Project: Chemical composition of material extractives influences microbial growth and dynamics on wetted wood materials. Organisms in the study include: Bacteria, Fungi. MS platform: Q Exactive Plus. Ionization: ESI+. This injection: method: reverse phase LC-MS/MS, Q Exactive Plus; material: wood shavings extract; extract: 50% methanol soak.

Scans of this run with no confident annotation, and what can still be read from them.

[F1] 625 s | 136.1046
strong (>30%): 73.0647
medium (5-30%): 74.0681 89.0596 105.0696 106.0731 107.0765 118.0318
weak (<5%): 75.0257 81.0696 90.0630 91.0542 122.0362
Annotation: [M+H]+ of C6H14O3; best candidate, uncertain: 2-(2-Ethoxyethoxy)ethanol, CCOCCOCCO. What was isolated is the M+1 isotope of that ion. Estimated probability 0.51.

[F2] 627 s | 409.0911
strong (>30%): 349.0693
medium (5-30%): 75.0260 321.0744 350.0751 368.2577
weak (<5%): 363.0865 [C19H16NaO6+]
Annotation: Best ion formula, uncertain: C20H18NaO8+. This ion alone may not settle the call. Estimated probability 0.54.

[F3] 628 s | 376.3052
strong (>30%): 135.1166 [C10H15+]
medium (5-30%): 75.0259 83.0853 [C6H11+] 89.0597 93.0698 [C7H9+] 95.0853 [C7H11+] 107.0855 [C8H11+] 109.1009 [C8H13+] 119.0855 [C9H11+] 121.1012 [C9H13+] 133.0647 [C9H9O+] 133.0859 136.1202 149.1324 [C11H17+] 151.0964 [C6H15O4+] 153.1275 [C10H17O+] 256.2079 293.1849 302.1868 312.9778
Annotation: Likely formula C20H38O5 ([M+NH4]+, ion C20H42NO5+). Estimated probability 0.86.

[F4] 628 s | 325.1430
strong (>30%): 133.0646 [C9H9O+]
medium (5-30%): 99.0439 [C5H7O2+] 105.0699 [C8H9+] 185.0961 [C13H13O+] 186.2212
Annotation: Best ion formula, uncertain: C20H21O4+. Estimated probability 0.77.

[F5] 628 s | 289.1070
strong (>30%): 133.0646 [C9H9O+] 183.0802 [C13H11O+] 257.0803 [C15H13O4+]
medium (5-30%): 95.0853 [C7H11+] 105.0698 [C8H9+] 107.0490 [C7H7O+] 117.0700 [C9H9+] 134.0677 135.1169 155.0853 [C12H11+] 162.0626 167.0698 [C9H11O3+] 168.0729 169.0642 [C12H9O+] 193.0855 [C11H13O3+] 194.0887 211.0751 [C14H11O2+] 239.0332 239.0698 [C15H11O3+] 258.0833 271.0963 [C16H15O4+]
weak (<5%): 184.0833 197.0592 [C13H9O2+] 210.0632 233.9958
Annotation: Best ion formula, uncertain: C16H17O5+. This scan alone may not settle the call. Estimated probability 0.73.

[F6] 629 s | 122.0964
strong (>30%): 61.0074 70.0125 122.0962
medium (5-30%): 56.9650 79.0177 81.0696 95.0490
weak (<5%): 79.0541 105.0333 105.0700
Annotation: The ion is C8H12N+. This ion alone may not settle the call.

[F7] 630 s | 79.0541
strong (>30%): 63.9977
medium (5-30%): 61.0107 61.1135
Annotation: Best ion formula, uncertain: C6H7+. Possibly formed in the source.

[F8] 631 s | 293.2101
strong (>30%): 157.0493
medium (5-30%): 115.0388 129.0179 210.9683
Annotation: Best ion formula, uncertain: C18H29O3+. This scan alone may not settle the call. Some main peaks are unassigned, so the spectrum may be mixed.
